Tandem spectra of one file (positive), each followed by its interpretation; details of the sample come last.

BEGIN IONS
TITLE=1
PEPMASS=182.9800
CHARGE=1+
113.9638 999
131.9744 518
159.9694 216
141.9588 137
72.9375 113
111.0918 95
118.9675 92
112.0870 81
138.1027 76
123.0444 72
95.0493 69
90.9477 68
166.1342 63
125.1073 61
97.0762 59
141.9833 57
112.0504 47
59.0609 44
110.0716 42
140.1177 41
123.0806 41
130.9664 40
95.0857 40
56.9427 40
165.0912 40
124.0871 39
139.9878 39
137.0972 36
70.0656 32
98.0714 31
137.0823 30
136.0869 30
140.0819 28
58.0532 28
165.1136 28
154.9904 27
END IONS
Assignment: Reads as iron adduct ion (FeC6H9NS+). (p = 0.74). Observed at 7.4 min.

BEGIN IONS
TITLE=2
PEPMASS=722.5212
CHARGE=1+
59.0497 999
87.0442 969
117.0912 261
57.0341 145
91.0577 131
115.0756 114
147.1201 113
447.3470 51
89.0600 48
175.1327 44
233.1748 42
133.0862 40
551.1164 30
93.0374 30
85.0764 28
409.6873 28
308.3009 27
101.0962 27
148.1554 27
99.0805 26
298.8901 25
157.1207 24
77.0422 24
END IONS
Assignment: Fragments with one fitting formula: 87.0442 C4H7O2+, 59.0497 C3H7O+, 57.0341 C3H5O+. No formula scored well. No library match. Observed at 7.7 min.

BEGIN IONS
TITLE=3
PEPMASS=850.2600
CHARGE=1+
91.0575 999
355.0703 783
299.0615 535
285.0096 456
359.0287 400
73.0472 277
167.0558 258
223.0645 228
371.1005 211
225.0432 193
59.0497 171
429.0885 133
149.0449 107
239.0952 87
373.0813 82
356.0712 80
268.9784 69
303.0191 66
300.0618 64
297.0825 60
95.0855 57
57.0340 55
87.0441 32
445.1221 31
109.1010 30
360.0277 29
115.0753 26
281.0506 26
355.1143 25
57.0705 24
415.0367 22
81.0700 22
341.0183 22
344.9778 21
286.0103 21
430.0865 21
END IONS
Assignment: Likely siloxane background ion. (p = 0.95). Observed at 7.5 min.

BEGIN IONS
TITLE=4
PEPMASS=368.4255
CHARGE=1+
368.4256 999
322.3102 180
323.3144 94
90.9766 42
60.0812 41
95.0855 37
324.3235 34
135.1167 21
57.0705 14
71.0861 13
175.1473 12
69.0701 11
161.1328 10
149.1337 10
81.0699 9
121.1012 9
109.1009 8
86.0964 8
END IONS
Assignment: Fragments with one fitting formula: 161.1328 C12H17+, 135.1167 C10H15+, 95.0855 C7H11+, 81.0699 C6H9+, 71.0861 C5H11+, 69.0701 C5H9+, 60.0812 C3H10N+, 57.0705 C4H9+. No formula scored well. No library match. Observed at 7.5 min.

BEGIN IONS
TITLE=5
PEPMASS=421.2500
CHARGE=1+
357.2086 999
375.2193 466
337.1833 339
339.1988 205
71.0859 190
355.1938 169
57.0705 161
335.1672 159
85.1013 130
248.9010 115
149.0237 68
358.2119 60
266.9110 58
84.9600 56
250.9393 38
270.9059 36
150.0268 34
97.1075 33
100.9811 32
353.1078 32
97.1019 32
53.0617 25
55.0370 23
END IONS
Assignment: Fragments with one fitting formula: 85.1013 C6H13+, 71.0859 C5H11+, 57.0705 C4H9+. Ranked ion formulas (unconfirmed): C26H33N2O3+ 0.14. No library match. Observed at 7.9 min.

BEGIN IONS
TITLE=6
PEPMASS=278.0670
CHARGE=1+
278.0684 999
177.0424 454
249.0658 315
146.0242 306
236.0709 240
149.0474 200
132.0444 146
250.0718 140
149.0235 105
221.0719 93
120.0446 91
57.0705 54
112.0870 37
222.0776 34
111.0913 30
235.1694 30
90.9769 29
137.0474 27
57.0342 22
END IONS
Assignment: Mass differences fit C5H7NO3 to 149.0235, C5H8O4 to 146.0242. Fragments with one fitting formula: 57.0705 C4H9+. No formula scored well. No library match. Observed at 7.5 min.

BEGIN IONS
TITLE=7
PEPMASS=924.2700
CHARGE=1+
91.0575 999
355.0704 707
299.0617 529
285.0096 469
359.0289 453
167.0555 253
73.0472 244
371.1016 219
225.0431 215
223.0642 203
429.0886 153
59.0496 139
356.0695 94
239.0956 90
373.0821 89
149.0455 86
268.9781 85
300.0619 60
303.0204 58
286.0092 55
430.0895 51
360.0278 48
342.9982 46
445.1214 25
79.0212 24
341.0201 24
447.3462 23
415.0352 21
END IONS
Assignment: Likely siloxane background ion. (p = 0.95). Observed at 7.6 min.

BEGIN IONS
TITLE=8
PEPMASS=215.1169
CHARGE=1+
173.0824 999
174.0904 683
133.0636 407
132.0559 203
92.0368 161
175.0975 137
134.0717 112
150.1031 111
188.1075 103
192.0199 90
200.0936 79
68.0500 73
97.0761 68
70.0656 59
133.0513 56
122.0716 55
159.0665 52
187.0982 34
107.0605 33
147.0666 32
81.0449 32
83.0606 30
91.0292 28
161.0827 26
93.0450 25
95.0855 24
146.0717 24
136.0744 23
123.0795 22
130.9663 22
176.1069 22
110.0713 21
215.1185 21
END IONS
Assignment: Fragments with one fitting formula: 97.0761 C5H9N2+, 70.0656 C4H8N+, 68.0500 C4H6N+. No formula scored well. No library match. Observed at 7.5 min.

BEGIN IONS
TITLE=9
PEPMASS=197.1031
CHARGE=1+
110.0715 999 C5H8N3+ (loss of C3H5NO2)
151.0981 945 C7H11N4+ (loss of CH2O2)
112.0871 926 C5H10N3+ (loss of C3H3NO2)
179.0931 859 C8H11N4O+ (loss of H2O)
137.0823 728 C6H9N4+ (loss of C2H4O2)
155.0930 572 C6H11N4O+ (loss of C2H2O)
113.0825 447 C4H9N4+ (loss of C4H4O2)
138.1023 409 C7H12N3+ (loss of CHNO2)
111.0918 406 C6H11N2+ (loss of C2H2N2O2)
85.0762 404 C4H9N2+
179.1296 265
59.0609 209 C2H7N2+
197.1048 198 C8H13N4O2+ precursor
97.0761 182 C5H9N2+
113.1074 180 C6H13N2+ (loss of C2N2O2)
91.0543 157
153.1142 151 C7H13N4+ (loss of CO2)
151.0390 151
180.1499 151
139.1229 149
156.1022 139
70.0656 129 C4H8N+
114.1025 127 C5H12N3+ (loss of C3HNO2)
69.0451 123 C3H5N2+
95.0854 113
109.0763 110 C6H9N2+ (loss of C2H4N2O2)
87.0918 108 C4H11N2+
96.0556 107 C4H6N3+
83.0605 101 C4H7N2+
109.1011 100
95.0602 99 C5H7N2+
154.1339 95
81.0702 66 C6H9+
96.0808 66 C6H10N+
87.0553 65 C3H7N2O+
126.0666 64 C5H8N3O+ (loss of C3H5NO)
END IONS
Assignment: Tentative composition C8H13N4O2+. (p = 0.72). Observed at 7.7 min.

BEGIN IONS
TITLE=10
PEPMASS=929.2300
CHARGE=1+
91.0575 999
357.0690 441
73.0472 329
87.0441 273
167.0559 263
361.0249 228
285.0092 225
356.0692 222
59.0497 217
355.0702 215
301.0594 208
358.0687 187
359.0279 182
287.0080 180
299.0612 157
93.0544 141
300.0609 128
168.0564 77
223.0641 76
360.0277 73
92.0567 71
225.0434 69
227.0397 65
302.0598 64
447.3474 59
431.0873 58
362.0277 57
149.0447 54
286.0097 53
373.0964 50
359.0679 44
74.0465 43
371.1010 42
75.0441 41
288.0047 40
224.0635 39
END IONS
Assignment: Fragments with one fitting formula: 93.0544 C3H9O3+, 87.0441 C4H7O2+, 59.0497 C3H7O+. No formula scored well. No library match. Observed at 7.5 min.

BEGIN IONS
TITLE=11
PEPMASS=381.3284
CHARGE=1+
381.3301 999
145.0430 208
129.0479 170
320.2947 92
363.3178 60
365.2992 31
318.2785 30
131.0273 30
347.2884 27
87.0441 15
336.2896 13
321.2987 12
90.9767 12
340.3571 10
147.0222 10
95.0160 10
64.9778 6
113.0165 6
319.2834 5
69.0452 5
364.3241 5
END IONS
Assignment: Mass differences fit H2O to 363.3178. Fragments with one fitting formula: 87.0441 C4H7O2+. No formula scored well. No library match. Observed at 7.7 min.

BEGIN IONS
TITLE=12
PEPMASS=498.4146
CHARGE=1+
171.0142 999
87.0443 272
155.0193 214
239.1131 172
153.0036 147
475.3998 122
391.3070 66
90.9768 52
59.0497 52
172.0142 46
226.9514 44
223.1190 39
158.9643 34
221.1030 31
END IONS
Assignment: Fragments with one fitting formula: 87.0443 C4H7O2+, 59.0497 C3H7O+. No formula scored well. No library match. Observed at 7.6 min.

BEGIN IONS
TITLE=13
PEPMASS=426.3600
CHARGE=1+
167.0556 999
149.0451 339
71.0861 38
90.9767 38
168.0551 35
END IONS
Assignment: Likely siloxane background ion. (p = 0.95). Observed at 7.5 min.

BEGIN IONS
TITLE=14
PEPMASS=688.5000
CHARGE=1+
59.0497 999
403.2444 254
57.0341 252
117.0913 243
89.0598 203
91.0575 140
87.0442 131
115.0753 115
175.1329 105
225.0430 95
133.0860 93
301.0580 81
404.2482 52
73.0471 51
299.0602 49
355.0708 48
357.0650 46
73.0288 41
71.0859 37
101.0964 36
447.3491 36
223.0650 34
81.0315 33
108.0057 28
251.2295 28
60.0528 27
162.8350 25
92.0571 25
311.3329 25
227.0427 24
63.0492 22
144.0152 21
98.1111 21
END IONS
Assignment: Fragments with one fitting formula: 117.0913 C6H13O2+, 89.0598 C4H9O2+, 87.0442 C4H7O2+, 59.0497 C3H7O+, 57.0341 C3H5O+. Possible markers: 89.0598 (polyethylene glycol unit). No formula scored well. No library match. Observed at 7.5 min.

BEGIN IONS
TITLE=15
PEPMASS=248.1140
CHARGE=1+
161.0824 999 C8H9N4+ (loss of C3H5NO2)
179.0930 767 C8H11N4O+ (loss of C3H3NO)
137.0823 541 C6H9N4+
220.1198 261 C10H14N5O+ (loss of CO)
124.0870 155 C6H10N3+
165.0776 100 C7H9N4O+ (loss of C4H5NO)
207.0879 85 C9H11N4O2+ (loss of C2H3N)
202.1093 56 C10H12N5+ (loss of CH2O2)
120.0558 51 C6H6N3+
95.0607 48 C5H7N2+
162.0859 38
END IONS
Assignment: Tentative composition C11H14N5O2+. (p = 0.61). Observed at 7.6 min.

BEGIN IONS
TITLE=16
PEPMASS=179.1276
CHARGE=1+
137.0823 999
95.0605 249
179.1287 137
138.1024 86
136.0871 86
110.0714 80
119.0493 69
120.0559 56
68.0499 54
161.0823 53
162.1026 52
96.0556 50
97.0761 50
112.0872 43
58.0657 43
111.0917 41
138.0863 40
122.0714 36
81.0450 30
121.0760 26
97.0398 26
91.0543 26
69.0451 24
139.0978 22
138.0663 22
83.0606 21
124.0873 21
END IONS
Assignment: Fragments with one fitting formula: 138.1024 C7H12N3+, 95.0605 C5H7N2+, 68.0499 C4H6N+. No formula scored well. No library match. Observed at 7.4 min.

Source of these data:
Organism: Homo sapiens
MS platform: Q Exactive
Material: standard mix of compounds
Run type: standard
Method: C18 positive ESI, Q Exactive
Study: Amerindians UrbanizationGradient
Repository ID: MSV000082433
